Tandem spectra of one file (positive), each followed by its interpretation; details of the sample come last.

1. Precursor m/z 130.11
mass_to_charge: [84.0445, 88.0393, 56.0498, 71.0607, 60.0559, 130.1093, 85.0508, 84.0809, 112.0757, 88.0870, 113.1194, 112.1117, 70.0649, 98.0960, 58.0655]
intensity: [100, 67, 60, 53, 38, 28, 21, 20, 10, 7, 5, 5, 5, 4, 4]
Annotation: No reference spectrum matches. No confident formula. Low-mass fragments fit 88.0870 C3H10N3+, 84.0809 C5H10N+, 71.0607 C3H7N2+, 56.0498 C3H6N+. Commonly read as 84.0809 (lysine or pipecolate immonium), though other structures fit. Elutes at 7.6 min.

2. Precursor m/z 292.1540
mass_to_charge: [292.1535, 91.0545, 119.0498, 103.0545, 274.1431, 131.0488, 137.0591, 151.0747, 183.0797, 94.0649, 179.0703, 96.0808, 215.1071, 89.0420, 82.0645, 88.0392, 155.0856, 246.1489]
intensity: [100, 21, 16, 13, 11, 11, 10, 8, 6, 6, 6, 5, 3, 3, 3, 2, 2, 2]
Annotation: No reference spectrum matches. No confident formula. Low-mass fragments fit 155.0856 C12H11+, 131.0488 C9H7O+, 103.0545 C8H7+, 96.0808 C6H10N+, 94.0649 C6H8N+, 91.0545 C7H7+, 88.0392 C3H6NO2+. Commonly read as 91.0545 (benzyl or tropylium), though other structures fit. Elutes at 7.6 min.

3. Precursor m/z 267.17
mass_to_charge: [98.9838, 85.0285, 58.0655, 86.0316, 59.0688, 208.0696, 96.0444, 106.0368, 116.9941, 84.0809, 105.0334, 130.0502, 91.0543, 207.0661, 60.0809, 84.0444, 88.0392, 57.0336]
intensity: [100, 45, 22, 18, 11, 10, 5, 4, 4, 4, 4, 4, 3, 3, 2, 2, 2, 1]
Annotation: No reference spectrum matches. No confident formula. Low-mass fragments fit 85.0285 C4H5O2+, 58.0655 C3H8N+. Commonly read as 85.0285 (the acylcarnitine marker), though other structures fit. Elutes at 7.7 min.

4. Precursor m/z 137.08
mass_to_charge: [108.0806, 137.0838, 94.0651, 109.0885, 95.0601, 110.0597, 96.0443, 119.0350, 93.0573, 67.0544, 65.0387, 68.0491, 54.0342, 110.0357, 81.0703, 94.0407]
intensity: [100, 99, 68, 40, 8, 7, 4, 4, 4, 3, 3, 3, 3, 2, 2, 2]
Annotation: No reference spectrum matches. No confident formula. Low-mass fragments fit 95.0601 C5H7N2+. Elutes at 7.7 min.

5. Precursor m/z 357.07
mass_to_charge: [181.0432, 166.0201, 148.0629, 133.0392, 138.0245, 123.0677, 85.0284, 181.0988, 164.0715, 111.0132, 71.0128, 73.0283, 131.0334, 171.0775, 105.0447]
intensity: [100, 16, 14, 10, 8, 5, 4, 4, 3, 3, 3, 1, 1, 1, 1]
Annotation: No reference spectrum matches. No confident formula. Low-mass fragments fit 133.0392 C7H5N2O+. Elutes at 7.7 min.

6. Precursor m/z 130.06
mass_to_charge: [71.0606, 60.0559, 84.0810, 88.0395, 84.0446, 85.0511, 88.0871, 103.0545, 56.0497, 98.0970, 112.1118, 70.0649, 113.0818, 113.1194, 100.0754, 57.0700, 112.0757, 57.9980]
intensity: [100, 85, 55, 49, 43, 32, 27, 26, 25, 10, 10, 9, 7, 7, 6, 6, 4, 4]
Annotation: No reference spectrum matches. No confident formula. Low-mass fragments fit 88.0395 C3H6NO2+, 84.0446 C4H6NO+, 71.0606 C3H7N2+, 56.0497 C3H6N+. Commonly read as 84.0446 (glutamate or glutamine fragment), though other structures fit. Elutes at 7.7 min.

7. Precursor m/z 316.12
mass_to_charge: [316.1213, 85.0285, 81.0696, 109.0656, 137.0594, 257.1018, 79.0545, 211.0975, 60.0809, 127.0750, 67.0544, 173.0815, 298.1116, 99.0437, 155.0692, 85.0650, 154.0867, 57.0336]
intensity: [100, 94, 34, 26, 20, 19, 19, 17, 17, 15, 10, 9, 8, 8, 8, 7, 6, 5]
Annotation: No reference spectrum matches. No confident formula. Low-mass fragments fit 154.0867 C8H12NO2+, 127.0750 C7H11O2+, 99.0437 C5H7O2+, 85.0650 C5H9O+, 85.0285 C4H5O2+, 81.0696 C6H9+, 79.0545 C6H7+, 67.0544 C5H7+, 60.0809 C3H10N+. Commonly read as 85.0285 (the acylcarnitine marker), though other structures fit. Elutes at 7.8 min.

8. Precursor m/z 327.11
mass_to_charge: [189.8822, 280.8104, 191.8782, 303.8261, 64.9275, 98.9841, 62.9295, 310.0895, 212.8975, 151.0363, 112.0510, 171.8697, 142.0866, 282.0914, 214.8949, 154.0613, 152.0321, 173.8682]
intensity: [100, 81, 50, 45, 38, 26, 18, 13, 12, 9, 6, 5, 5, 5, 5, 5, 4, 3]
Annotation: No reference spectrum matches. No confident formula. Low-mass fragments fit 142.0866 C7H12NO2+, 112.0510 C4H6N3O+. Elutes at 7.8 min.

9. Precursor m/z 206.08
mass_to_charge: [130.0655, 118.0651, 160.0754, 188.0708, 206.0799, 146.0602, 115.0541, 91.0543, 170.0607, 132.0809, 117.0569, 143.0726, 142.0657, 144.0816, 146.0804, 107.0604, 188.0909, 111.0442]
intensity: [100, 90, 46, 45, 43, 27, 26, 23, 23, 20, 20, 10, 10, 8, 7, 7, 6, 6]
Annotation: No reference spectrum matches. No confident formula. Low-mass fragments fit 160.0754 C10H10NO+, 132.0809 C9H10N+, 130.0655 C9H8N+, 118.0651 C8H8N+, 115.0541 C9H7+, 111.0442 C6H7O2+, 91.0543 C7H7+. Commonly read as 130.0655 (indole methylene), 91.0543 (benzyl or tropylium), though other structures fit. Elutes at 7.8 min.

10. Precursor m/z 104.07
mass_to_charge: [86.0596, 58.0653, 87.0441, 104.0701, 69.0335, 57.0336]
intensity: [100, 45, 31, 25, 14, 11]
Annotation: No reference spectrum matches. No confident formula. Low-mass fragments fit 87.0441 C4H7O2+, 86.0596 C4H8NO+, 58.0653 C3H8N+, 57.0336 C3H5O+. Elutes at 7.9 min.

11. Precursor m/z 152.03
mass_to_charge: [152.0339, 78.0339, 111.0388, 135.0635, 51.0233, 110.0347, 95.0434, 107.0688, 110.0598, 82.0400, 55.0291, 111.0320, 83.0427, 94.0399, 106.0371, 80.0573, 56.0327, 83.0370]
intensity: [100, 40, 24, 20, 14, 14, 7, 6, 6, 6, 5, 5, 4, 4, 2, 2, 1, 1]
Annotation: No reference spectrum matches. No confident formula. Low-mass fragments fit 82.0400 C3H4N3+, 51.0233 C4H3+. Elutes at 7.9 min.

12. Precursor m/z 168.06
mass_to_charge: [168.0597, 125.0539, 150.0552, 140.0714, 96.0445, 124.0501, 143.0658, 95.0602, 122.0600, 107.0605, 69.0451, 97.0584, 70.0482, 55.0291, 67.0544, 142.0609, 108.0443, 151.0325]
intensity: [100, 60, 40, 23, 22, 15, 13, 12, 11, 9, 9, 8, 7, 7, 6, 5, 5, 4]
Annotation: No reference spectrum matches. No confident formula. Low-mass fragments fit 107.0605 C6H7N2+, 95.0602 C5H7N2+, 69.0451 C3H5N2+, 67.0544 C5H7+, 55.0291 C2H3N2+. Elutes at 7.9 min.

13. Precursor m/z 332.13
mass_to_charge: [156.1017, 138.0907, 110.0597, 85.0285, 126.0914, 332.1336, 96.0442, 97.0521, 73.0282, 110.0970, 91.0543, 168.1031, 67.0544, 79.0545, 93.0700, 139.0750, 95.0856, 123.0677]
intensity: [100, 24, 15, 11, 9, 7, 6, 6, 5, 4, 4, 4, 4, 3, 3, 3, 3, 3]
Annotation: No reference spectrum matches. No confident formula. Low-mass fragments fit 156.1017 C8H14NO2+, 126.0914 C7H12NO+, 110.0597 C6H8NO+, 96.0442 C5H6NO+, 85.0285 C4H5O2+, 73.0282 C3H5O2+. Elutes at 8.0 min.

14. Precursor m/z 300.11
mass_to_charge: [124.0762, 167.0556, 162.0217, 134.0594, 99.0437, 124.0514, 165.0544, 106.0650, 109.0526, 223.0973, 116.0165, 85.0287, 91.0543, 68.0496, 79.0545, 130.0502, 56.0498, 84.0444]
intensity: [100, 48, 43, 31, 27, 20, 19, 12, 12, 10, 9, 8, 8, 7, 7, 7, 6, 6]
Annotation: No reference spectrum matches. No confident formula. Low-mass fragments fit 130.0502 C5H8NO3+, 124.0762 C7H10NO+, 106.0650 C7H8N+, 99.0437 C5H7O2+, 91.0543 C7H7+, 85.0287 C4H5O2+, 84.0444 C4H6NO+, 79.0545 C6H7+, 68.0496 C4H6N+, 56.0498 C3H6N+. Elutes at 8.0 min.

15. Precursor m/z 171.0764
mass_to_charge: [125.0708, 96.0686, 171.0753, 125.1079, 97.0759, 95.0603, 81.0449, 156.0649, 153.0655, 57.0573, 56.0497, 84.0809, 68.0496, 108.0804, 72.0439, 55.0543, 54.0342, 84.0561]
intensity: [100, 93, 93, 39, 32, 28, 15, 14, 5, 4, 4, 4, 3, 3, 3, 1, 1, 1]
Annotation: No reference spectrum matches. No confident formula. Low-mass fragments fit 125.0708 C6H9N2O+, 97.0759 C5H9N2+, 95.0603 C5H7N2+, 81.0449 C4H5N2+. Elutes at 8.0 min.

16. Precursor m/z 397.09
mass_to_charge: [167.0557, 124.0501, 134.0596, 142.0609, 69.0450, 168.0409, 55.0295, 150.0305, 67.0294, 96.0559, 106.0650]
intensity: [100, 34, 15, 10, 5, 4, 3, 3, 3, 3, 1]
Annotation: Likely siloxane background ion. Elutes at 8.0 min.

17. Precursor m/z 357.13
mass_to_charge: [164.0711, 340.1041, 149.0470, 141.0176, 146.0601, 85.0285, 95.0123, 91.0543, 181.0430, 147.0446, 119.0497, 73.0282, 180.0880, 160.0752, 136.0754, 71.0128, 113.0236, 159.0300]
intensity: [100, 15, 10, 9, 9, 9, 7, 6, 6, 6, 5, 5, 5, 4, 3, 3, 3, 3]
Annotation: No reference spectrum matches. No confident formula. Low-mass fragments fit 95.0123 C5H3O2+, 91.0543 C7H7+, 85.0285 C4H5O2+. Elutes at 8.0 min.

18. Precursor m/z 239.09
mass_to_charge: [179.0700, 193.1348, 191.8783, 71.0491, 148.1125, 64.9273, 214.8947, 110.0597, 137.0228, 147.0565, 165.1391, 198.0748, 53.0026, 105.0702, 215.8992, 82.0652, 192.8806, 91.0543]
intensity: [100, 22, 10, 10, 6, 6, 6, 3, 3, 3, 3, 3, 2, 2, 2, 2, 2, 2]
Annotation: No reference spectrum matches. No confident formula. Low-mass fragments fit 71.0491 C4H7O+. Elutes at 8.0 min.

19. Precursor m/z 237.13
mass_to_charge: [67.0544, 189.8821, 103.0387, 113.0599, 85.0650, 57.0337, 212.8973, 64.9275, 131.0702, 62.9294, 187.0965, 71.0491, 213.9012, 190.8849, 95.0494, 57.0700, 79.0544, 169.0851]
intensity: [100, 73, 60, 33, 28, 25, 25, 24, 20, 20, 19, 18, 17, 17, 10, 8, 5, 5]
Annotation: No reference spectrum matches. No confident formula. Low-mass fragments fit 95.0494 C6H7O+, 85.0650 C5H9O+, 71.0491 C4H7O+, 67.0544 C5H7+, 57.0700 C4H9+, 57.0337 C3H5O+. Elutes at 8.0 min.

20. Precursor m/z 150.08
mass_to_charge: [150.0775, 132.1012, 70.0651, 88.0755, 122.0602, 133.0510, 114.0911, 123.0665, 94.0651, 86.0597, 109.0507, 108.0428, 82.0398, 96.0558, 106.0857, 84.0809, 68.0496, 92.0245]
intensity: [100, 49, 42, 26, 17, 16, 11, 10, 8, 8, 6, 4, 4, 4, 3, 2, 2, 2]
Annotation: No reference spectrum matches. No confident formula. Low-mass fragments fit 122.0602 C7H8NO+, 94.0651 C6H8N+, 88.0755 C4H10NO+, 70.0651 C4H8N+. Commonly read as 70.0651 (proline immonium), though other structures fit. Elutes at 8.1 min.

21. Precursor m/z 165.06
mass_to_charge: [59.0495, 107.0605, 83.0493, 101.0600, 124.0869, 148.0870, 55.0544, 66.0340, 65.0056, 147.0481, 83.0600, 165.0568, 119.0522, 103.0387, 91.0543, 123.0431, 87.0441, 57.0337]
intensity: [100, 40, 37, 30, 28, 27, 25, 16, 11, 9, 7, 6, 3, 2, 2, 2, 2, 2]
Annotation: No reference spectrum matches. No confident formula. Low-mass fragments fit 101.0600 C5H9O2+, 59.0495 C3H7O+, 55.0544 C4H7+. Elutes at 8.1 min.

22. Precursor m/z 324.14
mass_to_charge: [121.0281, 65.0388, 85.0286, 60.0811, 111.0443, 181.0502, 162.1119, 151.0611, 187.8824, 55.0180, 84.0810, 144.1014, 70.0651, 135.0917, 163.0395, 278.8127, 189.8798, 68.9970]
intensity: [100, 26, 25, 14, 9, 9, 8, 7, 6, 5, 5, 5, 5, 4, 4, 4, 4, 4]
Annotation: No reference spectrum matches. No confident formula. Low-mass fragments fit 151.0611 C6H7N4O+, 121.0281 C7H5O2+, 111.0443 C6H7O2+, 85.0286 C4H5O2+, 84.0810 C5H10N+, 65.0388 C5H5+, 60.0811 C3H10N+, 55.0180 C3H3O+. Commonly read as 85.0286 (the acylcarnitine marker), though other structures fit. Elutes at 8.2 min.

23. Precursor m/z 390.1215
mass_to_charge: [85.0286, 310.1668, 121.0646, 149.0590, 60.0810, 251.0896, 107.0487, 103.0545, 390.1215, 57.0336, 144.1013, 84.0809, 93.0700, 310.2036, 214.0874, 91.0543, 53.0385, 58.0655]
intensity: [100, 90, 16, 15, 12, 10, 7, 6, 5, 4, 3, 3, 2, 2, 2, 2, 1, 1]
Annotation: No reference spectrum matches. No confident formula. Low-mass fragments fit 121.0646 C8H9O+, 107.0487 C7H7O+, 103.0545 C8H7+, 85.0286 C4H5O2+, 60.0810 C3H10N+. Commonly read as 85.0286 (the acylcarnitine marker), though other structures fit. Elutes at 8.2 min.

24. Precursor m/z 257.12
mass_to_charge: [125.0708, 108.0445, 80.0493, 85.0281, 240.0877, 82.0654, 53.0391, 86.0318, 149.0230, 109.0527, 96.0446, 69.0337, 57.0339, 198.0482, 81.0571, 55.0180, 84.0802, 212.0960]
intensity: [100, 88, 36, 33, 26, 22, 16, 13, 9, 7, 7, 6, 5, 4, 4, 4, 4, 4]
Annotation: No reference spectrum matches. No confident formula. Low-mass fragments fit 85.0281 C4H5O2+, 69.0337 C4H5O+. Elutes at 8.2 min.

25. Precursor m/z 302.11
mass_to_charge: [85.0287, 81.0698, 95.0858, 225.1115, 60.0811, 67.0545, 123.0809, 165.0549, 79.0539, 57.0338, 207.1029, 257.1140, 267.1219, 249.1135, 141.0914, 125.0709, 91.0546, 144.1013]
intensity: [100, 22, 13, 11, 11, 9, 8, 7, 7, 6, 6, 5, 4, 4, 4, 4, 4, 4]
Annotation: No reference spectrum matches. No confident formula. Low-mass fragments fit 123.0809 C8H11O+, 95.0858 C7H11+, 85.0287 C4H5O2+, 81.0698 C6H9+, 79.0539 C6H7+, 67.0545 C5H7+, 60.0811 C3H10N+, 57.0338 C3H5O+. Commonly read as 85.0287 (the acylcarnitine marker), though other structures fit. Elutes at 8.3 min.

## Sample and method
Organism: Homo sapiens
Mass spectrometer: Q Exactive
Sample metadata: smoking: ExSmoker; method: pHILIC, Q Exactive, positive mode MS/MS; material: urine; extract: chloroform/methanol/water (1:3:1); clinical group: resistant hypertension patients
Data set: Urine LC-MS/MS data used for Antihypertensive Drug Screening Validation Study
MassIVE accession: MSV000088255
